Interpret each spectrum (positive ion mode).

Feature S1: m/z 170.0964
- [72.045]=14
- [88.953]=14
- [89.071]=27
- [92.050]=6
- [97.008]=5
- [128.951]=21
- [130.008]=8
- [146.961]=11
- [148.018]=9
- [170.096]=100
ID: Best ion formula, uncertain: C12H12N+. Observed at 241 s.

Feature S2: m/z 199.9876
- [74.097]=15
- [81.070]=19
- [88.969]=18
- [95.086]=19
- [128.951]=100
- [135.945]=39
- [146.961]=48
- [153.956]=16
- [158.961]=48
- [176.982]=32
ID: Reads as inorganic or metal-containing ion. Confidence 0.80. Observed at 236 s.

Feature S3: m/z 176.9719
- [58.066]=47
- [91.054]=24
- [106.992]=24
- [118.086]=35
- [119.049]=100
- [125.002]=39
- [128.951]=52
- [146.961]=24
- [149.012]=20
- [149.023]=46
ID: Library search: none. No confident formula. Losses from the precursor: CH2O to 146.961. Observed at 249 s.

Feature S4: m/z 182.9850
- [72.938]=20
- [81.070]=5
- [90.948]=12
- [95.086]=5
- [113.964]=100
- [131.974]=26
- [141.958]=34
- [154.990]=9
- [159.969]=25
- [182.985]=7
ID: Reads as inorganic or metal-containing ion. Confidence 0.80. Observed at 243 s.

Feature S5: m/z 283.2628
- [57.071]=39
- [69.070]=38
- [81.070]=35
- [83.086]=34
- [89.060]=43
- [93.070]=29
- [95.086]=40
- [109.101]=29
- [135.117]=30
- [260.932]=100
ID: Composition C18H35O2+; not identified further. Class: Fatty Acyls. Confidence 1.00. Observed at 239 s.
Peak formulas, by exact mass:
  135.117: C10H15+ (loss of C8H20O2)
  109.101: C8H13+ (loss of C10H22O2)
  95.086: C7H11+ (loss of C11H24O2)
  93.070: C7H9+ (loss of C11H26O2)
  83.086: C6H11+
  81.070: C6H9+
  69.070: C5H9+
  57.071: C4H9+

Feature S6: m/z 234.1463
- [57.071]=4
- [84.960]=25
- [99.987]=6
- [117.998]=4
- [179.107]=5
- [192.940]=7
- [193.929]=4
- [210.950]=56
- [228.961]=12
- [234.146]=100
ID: Composition C12H21NNaO2+; not identified further. Another ion of the same compound would help confirm this. Observed at 254 s.

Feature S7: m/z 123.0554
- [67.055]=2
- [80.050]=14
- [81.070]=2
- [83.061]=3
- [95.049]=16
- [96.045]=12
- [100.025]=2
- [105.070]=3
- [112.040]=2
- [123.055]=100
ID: Composition C6H7N2O+; not identified further. Class: Pyridines and derivatives. Confidence 1.00. Observed at 250 s.
Peak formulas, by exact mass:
  123.055: C6H7N2O+ (precursor)
  96.045: C5H6NO+ (loss of HCN)
  80.050: C5H6N+ (loss of HNCO)
  67.055: C5H7+ (loss of CN2O)

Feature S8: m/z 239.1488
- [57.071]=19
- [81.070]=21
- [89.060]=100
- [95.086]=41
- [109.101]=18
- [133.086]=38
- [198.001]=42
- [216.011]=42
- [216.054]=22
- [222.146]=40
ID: [M+H]+ of C10H22O6; best candidate, uncertain: pentaethylene glycol, OCCOCCOCCOCCOCCO. Confidence 0.64. Observed at 237 s.
Peak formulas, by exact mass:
  133.086: C6H13O3+ (loss of C4H10O3)
  109.101: C8H13+ (loss of C2H10O6)
  95.086: C7H11+ (loss of C3H12O6)
  89.060: C4H9O2+ (loss of C6H14O4)
  81.070: C6H9+ (loss of C4H14O6)
  57.071: C4H9+ (loss of C6H14O6)
Chance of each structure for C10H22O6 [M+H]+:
  pentaethylene glycol, OCCOCCOCCOCCOCCO, p=64%
  other, p=36%

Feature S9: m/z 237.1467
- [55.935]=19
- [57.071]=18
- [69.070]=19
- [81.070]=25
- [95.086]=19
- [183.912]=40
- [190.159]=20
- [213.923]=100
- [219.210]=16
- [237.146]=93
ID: Best ion formula, uncertain: C12H22NaO3+. This scan alone may not settle the call. Observed at 241 s.

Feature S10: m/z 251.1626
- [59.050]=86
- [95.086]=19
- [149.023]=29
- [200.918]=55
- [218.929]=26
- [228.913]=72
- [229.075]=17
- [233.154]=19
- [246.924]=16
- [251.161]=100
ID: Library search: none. No confident formula. Losses from the precursor: H2O to 233.154. Low-mass fragments fit 95.086 C7H11+, 59.050 C3H7O+. Observed at 241 s.

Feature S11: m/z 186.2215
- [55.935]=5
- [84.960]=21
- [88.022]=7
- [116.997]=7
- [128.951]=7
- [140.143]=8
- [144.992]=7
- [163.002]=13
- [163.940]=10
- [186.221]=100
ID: Best ion formula, uncertain: C12H28N+. Observed at 242 s.

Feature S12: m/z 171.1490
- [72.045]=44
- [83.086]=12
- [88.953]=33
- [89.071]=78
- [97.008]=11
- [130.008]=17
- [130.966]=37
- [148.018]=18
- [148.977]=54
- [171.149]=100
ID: [M+H]+ of C9H18N2O; best candidate, uncertain: 3-Cyclohexyl-1,1-dimethylurea, CN(C)C(=O)NC1CCCCC1. Observed at 251 s.

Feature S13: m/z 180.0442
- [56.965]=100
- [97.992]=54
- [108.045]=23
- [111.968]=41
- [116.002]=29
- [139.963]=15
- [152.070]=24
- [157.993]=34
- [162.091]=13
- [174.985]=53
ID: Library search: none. No confident formula. Observed at 252 s.

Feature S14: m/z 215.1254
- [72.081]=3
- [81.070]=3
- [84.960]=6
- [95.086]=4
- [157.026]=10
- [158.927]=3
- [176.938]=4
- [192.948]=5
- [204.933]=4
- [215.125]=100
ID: Best ion formula, uncertain: C9H20NaO4+. The call may need more than this one scan. Observed at 251 s.

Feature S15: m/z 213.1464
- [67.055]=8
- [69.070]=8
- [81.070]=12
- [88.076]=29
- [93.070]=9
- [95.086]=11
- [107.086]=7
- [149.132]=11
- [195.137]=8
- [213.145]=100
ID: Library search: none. No confident formula. Losses from the precursor: H2O to 195.137. Low-mass fragments fit 149.132 C11H17+. Observed at 255 s.

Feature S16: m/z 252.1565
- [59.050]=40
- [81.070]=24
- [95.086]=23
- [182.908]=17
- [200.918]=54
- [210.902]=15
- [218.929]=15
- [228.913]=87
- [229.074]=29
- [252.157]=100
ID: Composition C12H23NNaO3+; not identified further. Another ion of the same compound would help confirm this. Observed at 251 s.

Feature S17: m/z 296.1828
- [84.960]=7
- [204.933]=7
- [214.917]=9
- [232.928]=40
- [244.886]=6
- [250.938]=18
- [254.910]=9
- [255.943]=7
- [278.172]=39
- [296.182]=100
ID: Best ion formula, uncertain: C14H27NNaO4+. Another ion of the same compound would help confirm this. Observed at 252 s.

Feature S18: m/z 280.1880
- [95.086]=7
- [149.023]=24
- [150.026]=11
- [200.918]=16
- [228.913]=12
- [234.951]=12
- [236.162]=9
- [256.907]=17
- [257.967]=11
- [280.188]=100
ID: Composition C14H27NNaO3+; not identified further. Another ion of the same compound would help confirm this. Observed at 252 s.

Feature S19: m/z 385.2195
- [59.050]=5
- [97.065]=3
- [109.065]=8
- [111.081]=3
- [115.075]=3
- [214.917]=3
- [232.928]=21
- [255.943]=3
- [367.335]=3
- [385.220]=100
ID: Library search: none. No confident formula. Low-mass fragments fit 111.081 C7H11O+, 97.065 C6H9O+, 59.050 C3H7O+. Observed at 253 s.

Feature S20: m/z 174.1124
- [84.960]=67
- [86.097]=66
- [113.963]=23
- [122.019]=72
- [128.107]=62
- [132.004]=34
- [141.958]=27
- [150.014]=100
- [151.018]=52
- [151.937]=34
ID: Ion C8H16NO3+, likely [M+H]+ of C8H15NO3; structure open. Much of the strong signal is not assigned to this ion. Observed at 248 s.

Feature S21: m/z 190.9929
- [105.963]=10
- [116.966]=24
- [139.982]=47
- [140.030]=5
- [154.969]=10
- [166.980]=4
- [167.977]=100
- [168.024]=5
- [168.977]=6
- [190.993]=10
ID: Reads as inorganic or metal-containing ion. Confidence 0.80. Observed at 242 s.

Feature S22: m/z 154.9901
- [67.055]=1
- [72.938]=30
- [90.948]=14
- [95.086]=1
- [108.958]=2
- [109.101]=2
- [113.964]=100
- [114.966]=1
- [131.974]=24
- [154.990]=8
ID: Reads as inorganic or metal-containing ion. Confidence 0.80. Observed at 240 s.

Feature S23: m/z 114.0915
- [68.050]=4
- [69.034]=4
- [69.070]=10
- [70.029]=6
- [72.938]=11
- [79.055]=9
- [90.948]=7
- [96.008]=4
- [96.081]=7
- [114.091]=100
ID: [M+H]+ of C6H11NO; best candidate, uncertain: Caprolactam, OC1=NCCCCC1. Confidence 0.51. Observed at 252 s.
Peak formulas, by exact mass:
  114.091: C6H12NO+ (precursor)
  96.081: C6H10N+ (loss of H2O)
  79.055: C6H7+ (loss of H2O + NH3)
  70.029: C3H4NO+ (loss of C3H8)
  69.070: C5H9+ (loss of CH3NO)
  69.034: C4H5O+ (loss of C2H7N)
  68.050: C4H6N+ (loss of C2H6O)
Chance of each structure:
  Caprolactam, OC1=NCCCCC1 as [M+H]+, p=51%
  Aminocaproic acid, NCCCCCC(=O)O as [M+H-H2O]+, p=6%
  other, p=43%

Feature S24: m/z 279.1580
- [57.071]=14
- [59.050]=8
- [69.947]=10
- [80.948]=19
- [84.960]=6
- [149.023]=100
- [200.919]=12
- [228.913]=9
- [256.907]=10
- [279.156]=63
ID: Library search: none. Formula candidates: C16H23O4+ 0.72. If right, neutral C16H22O4, [M+H]+. Under C16H23O4+: fragment formulas: 149.023 C8H5O3+, 59.050 C3H7O+, 57.071 C4H9+. Observed at 253 s.

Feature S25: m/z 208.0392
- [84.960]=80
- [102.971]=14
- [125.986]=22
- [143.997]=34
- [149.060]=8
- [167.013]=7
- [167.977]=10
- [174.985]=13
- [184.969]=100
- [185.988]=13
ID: Reads as calcium adduct ion (CaC7H10N3O2+). Confidence 0.66. Observed at 249 s.

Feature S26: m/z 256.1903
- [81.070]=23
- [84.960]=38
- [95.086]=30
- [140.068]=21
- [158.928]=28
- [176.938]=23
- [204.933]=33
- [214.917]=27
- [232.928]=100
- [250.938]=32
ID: Best ion formula, uncertain: C14H26NO3+. Much of the strong signal is not assigned to this ion. Observed at 254 s.

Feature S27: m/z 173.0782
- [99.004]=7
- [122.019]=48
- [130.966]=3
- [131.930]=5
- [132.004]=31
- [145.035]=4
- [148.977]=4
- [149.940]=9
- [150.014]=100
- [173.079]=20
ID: Best ion formula, uncertain: C6H14NaO4+. The call may need more than this one scan. Much of the strong signal is not assigned to this ion. Observed at 241 s.

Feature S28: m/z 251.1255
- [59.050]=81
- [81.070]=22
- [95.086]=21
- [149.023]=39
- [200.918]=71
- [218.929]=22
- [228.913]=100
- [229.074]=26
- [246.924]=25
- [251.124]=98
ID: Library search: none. No confident formula. Low-mass fragments fit 95.086 C7H11+, 81.070 C6H9+, 59.050 C3H7O+. Observed at 236 s.

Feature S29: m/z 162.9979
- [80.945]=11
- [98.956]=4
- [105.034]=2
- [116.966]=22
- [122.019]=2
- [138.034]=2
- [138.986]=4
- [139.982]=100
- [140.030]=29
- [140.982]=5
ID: Reads as inorganic or metal-containing ion. Confidence 0.80. Observed at 244 s.

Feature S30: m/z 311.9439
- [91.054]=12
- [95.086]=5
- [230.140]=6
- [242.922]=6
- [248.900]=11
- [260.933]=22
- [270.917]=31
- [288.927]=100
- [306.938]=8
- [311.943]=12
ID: Reads as inorganic or metal-containing ion. Confidence 0.80. Observed at 239 s.

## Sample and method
Instrument: Q Exactive
Method: C18 positive ESI Q Exactive Plus
Run type: standard
Study: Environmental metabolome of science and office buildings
Keywords: built environment
Accession: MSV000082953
